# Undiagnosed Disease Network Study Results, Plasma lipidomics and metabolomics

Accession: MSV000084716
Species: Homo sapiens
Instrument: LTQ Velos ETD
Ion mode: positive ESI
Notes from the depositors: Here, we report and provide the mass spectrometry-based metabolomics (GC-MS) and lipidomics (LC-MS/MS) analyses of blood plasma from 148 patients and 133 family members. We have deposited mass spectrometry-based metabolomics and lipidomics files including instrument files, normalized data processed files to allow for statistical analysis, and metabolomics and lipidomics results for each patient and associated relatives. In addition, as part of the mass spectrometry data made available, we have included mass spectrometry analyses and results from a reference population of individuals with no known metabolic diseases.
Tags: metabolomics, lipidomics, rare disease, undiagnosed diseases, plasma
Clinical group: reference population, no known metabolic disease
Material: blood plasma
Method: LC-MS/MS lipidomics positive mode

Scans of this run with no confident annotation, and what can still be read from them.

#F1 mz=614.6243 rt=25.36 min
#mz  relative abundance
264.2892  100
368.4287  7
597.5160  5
Best ion formula, uncertain: C42H80NO+. This scan alone may not settle the call. Much of the strong signal is not assigned to this ion.

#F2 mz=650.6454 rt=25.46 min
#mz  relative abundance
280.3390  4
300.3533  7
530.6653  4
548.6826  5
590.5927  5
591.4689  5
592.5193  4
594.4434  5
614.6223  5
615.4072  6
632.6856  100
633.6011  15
Composition C42H84NO3+; not identified further. This scan alone may not settle the call.

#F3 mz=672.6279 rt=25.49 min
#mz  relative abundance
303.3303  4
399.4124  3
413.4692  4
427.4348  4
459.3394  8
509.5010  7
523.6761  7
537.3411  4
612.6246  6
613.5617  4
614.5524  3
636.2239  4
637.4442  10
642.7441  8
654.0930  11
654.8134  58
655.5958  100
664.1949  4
Best ion formula, uncertain: C42H83NNaO3+. This ion alone may not settle the call.

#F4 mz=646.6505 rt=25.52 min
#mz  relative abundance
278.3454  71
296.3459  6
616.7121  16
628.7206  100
Composition C43H84NO2+; not identified further. This scan alone may not settle the call. Much of the strong signal is not assigned to this ion.

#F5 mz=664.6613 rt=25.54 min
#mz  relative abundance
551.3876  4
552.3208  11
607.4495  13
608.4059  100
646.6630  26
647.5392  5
Composition C43H86NO3+; not identified further. Much of the strong signal is not assigned to this ion.

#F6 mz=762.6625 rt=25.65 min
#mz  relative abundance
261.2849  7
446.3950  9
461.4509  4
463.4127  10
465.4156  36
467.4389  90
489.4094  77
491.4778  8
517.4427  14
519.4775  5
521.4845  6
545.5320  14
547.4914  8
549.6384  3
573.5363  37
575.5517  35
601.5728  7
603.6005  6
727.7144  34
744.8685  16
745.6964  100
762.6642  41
Composition C47H88NO6+; not identified further. This scan alone may not settle the call. Much of the strong signal is not assigned to this ion.

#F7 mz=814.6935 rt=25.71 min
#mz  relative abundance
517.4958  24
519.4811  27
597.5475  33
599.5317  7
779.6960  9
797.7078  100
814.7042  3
Best ion formula, uncertain: C51H92NO6+. This scan alone may not settle the call. Much of the strong signal is not assigned to this ion.

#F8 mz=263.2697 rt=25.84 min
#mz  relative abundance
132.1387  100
Best ion formula, uncertain: C14H35N2O2+.
Annotated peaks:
132.1387 C7H18NO+ (loss of C7H17NO)

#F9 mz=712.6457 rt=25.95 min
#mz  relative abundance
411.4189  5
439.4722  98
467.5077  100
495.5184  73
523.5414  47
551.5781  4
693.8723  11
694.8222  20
Best ion formula, uncertain: C43H86NO6+. This scan alone may not settle the call.

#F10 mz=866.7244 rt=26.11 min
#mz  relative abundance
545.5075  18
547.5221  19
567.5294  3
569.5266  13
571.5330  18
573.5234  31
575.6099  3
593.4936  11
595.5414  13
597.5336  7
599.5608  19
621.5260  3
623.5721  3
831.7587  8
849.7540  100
Best ion formula, uncertain: C55H96NO6+.

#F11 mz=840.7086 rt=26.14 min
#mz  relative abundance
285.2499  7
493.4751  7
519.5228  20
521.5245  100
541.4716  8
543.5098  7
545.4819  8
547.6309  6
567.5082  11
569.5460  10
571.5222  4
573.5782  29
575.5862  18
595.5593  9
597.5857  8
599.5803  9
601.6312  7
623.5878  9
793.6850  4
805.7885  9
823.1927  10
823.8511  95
Best ion formula, uncertain: C53H94NO6+.

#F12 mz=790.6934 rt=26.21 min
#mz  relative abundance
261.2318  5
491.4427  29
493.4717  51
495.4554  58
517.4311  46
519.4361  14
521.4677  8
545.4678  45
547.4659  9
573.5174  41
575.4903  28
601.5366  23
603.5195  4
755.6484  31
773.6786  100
Best ion formula, uncertain: C49H92NO6+.

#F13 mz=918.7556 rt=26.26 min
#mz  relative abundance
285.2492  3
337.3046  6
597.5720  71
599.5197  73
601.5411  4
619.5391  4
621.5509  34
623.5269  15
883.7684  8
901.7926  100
Best ion formula, uncertain: C59H100NO6+. This scan alone may not settle the call.
Annotated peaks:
599.5197 C43H67O+
601.5411 C36H73O6+
621.5509 C42H71NO2+•
623.5269 C38H71O6+

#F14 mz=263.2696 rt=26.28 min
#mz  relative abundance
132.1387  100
Best ion formula, uncertain: C14H35N2O2+.
Annotated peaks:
132.1387 C7H18NO+ (loss of C7H17NO)

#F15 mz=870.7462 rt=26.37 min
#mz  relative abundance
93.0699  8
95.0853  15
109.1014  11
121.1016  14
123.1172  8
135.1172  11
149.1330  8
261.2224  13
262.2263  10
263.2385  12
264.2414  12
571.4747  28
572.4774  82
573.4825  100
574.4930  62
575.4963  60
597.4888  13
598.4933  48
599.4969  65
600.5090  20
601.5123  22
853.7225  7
Best ion formula, uncertain: C55H98NO6+. What was isolated is the M+2 isotope of that ion.

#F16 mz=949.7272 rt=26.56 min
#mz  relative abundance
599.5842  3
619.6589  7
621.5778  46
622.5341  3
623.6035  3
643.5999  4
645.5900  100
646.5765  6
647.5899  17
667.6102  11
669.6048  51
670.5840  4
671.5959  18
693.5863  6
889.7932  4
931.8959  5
Composition C61H98NaO6+; not identified further. This scan alone may not settle the call.

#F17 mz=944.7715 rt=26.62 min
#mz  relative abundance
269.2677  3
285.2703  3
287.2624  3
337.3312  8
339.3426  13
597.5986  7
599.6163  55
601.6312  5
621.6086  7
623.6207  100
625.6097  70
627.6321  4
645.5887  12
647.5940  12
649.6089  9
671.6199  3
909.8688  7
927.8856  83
Best ion formula, uncertain: C61H102NO6+.

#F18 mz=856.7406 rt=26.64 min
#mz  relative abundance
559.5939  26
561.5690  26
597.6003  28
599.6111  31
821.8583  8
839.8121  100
Best ion formula, uncertain: C54H98NO6+.

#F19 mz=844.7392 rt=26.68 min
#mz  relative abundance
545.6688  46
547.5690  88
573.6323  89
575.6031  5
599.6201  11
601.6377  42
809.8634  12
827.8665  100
Best ion formula, uncertain: C53H98NO6+.

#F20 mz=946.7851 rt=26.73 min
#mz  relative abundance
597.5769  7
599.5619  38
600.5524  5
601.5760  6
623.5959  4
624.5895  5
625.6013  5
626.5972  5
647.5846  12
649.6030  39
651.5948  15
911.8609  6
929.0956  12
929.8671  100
Best ion formula, uncertain: C61H104NO6+. Much of the strong signal is not assigned to this ion.

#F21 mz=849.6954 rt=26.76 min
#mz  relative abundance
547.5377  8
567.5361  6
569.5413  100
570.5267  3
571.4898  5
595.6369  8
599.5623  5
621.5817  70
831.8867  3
Composition C53H94NaO6+; not identified further. This scan alone may not settle the call.

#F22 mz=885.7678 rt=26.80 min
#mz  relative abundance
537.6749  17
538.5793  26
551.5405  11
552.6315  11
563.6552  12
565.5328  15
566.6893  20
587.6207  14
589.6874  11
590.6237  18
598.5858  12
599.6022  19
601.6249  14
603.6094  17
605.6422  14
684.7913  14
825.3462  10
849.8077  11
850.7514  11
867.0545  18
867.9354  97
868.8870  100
Best ion formula, uncertain: C55H101N2O6+. This ion alone may not settle the call.
